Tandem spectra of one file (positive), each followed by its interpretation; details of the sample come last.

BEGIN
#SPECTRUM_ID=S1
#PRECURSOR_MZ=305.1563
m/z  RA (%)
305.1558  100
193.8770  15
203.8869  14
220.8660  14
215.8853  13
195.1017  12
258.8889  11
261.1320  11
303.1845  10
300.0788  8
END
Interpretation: Ion formula probably C12H26NaO7+. RT 587 s.

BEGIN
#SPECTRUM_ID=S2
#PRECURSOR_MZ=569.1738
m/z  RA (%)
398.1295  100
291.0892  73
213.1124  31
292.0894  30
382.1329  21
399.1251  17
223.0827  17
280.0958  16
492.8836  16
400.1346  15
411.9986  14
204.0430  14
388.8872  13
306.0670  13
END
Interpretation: No confident formula. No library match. RT 245 s.

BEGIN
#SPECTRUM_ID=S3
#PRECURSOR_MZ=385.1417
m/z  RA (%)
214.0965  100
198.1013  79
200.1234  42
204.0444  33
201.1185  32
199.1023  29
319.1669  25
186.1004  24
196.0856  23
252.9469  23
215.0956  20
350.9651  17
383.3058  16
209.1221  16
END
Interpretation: Ion formula probably C18H21N6O2S+. A better scan would help confirm this. RT 266 s.

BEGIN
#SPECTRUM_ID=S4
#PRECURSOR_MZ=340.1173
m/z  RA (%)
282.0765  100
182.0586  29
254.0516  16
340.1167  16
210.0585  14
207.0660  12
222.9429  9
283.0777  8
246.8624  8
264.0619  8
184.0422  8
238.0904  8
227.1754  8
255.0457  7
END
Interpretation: Ion formula probably C19H18NO5+. (p = 0.64). RT 196 s.
Annotated peaks: m/z 340.1167 precursor; m/z 282.0765 C16H12NO4+; m/z 207.0660 C11H11O4+

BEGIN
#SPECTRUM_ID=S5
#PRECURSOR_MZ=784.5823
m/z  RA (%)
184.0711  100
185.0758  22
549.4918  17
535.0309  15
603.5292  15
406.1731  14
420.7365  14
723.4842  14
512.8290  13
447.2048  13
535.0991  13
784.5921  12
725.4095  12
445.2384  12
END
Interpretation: Ion formula probably C44H83NO8P+. RT 508 s.

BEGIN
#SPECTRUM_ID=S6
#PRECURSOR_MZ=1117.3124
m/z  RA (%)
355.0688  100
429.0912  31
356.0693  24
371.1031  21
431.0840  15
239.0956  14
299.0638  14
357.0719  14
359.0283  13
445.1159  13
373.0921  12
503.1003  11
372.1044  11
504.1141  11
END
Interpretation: Reads as siloxane background ion. (p = 0.95). RT 614 s.

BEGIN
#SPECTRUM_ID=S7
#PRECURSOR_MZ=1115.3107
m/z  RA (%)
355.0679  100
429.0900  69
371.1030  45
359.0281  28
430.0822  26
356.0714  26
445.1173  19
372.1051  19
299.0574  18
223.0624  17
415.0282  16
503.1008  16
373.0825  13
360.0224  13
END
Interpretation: Reads as siloxane background ion. (p = 0.95). RT 611 s.

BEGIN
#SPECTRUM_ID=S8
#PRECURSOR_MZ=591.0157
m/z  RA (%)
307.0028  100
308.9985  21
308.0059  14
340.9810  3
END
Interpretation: The ion is C20H18Cl2N8NaO4S2+. RT 181 s.

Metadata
MS platform: maXis
Study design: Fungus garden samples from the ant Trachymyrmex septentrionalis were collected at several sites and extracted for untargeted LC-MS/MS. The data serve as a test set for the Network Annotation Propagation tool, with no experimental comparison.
Sample: run type: standard; method: C18 reversed phase, ESI, maXis Q-TOF
Study: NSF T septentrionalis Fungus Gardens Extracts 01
